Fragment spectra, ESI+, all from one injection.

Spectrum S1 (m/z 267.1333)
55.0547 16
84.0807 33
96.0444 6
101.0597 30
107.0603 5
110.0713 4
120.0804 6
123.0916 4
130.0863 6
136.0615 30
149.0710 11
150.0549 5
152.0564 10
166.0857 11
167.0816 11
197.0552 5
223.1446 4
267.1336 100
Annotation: Tentative composition C13H19N2O4+. Another ion of the same compound would help confirm this. RT 27 s.
Peak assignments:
  267.1336 C13H19N2O4+ (precursor)
  223.1446 C12H19N2O2+ loss of CO2
  197.0552 C8H9N2O4+ loss of C5H10
  167.0816 C8H11N2O2+ loss of C5H8O2
  166.0857 C9H12NO2+ loss of C4H7NO2
  150.0549 C8H8NO2+ loss of C5H11NO2
  149.0710 C8H9N2O+ loss of C5H10O3
  130.0863 C6H12NO2+ loss of C7H7NO2
  123.0916 C7H11N2+ loss of C6H8O4
  120.0804 C8H10N+ loss of C5H9NO4
  107.0603 C6H7N2+ loss of C7H12O4
  101.0597 C5H9O2+ loss of C8H10N2O2
  96.0444 C5H6NO+ loss of C8H13NO3
  84.0807 C5H10N+ loss of C8H9NO4
  55.0547 C4H7+

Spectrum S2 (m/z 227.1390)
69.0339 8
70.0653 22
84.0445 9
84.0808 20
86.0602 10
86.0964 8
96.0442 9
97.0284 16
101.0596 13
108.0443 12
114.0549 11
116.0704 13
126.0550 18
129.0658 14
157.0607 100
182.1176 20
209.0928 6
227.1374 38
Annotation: Likely pentobarbital, CCCC(C)C1(CC)C(=O)NC(=O)NC1=O (C11H18N2O3, [M+H]+). RT 26 s.
Chance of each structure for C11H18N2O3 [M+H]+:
  pentobarbital, CCCC(C)C1(CC)C(=O)NC(=O)NC1=O, p=86%
  not listed, p=14%
Peak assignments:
  227.1374 C11H19N2O3+ (precursor)
  182.1176 C10H16NO2+ loss of CH3NO
  157.0607 C6H9N2O3+ (*C1(CC)C(=O)NC(=O)NC1=O)
  129.0658 C5H9N2O2+ loss of C6H10O
  126.0550 C6H8NO2+ loss of C5H11NO
  116.0704 C5H10NO2+ loss of C6H9NO
  114.0549 C5H8NO2+ loss of C6H11NO
  108.0443 C6H6NO+ loss of C5H13NO2
  101.0596 C5H9O2+ loss of C6H10N2O
  97.0284 C5H5O2+ loss of C6H14N2O
  96.0442 C5H6NO+ loss of C6H13NO2
  86.0964 C5H12N+ loss of C6H7NO3
  86.0602 C4H8NO+ loss of C7H11NO2
  84.0808 C5H10N+ loss of C6H9NO3
  84.0445 C4H6NO+ loss of C7H13NO2
  70.0653 C4H8N+ loss of C7H11NO3
  69.0339 C4H5O+ loss of C7H14N2O2

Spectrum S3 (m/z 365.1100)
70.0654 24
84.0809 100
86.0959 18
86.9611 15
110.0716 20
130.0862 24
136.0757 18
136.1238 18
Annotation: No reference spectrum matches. No confident formula. By mass alone: 136.0757 C8H10NO+, 130.0862 C6H12NO2+, 86.0959 C5H12N+, 84.0809 C5H10N+, 70.0654 C4H8N+. Possible markers: 136.0757 (tyrosine immonium), 86.0959 (leucine or isoleucine immonium), 84.0809 (lysine or pipecolate immonium). RT 27 s.

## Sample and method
Species: Rattus
Instrument: Q Exactive
Preparation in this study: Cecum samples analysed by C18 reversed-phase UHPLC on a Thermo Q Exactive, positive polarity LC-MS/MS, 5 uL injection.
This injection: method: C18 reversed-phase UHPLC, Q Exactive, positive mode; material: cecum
Data set: SEED - Rat Cecum
MassIVE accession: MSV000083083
